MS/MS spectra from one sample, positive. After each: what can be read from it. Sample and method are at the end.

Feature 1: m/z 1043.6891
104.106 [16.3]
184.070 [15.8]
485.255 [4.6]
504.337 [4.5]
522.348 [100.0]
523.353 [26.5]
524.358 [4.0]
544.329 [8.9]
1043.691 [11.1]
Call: Composition C52H105N2O14P2+; not identified further. Much of the strong signal is not assigned to this ion. Elutes at 6.4 min.

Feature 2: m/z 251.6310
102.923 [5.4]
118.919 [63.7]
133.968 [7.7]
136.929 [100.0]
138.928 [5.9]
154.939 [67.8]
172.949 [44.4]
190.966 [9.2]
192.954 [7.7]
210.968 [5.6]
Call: Reads as inorganic or metal-containing ion. Confidence 0.80. Elutes at 6.4 min.

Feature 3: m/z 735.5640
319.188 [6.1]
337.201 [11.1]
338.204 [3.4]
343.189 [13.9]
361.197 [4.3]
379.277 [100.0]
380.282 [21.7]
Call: Ranked ion formulas (unconfirmed): C44H80O6P+ (score 0.12, explains 96%). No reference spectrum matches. Elutes at 7.5 min.

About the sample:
Sample origin: Homo sapiens
Instrument: impact
Study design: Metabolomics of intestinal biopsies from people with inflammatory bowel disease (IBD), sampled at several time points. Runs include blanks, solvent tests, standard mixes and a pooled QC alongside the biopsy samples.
Material: intestinal biopsy
Clinical group: inflammatory bowel disease
MassIVE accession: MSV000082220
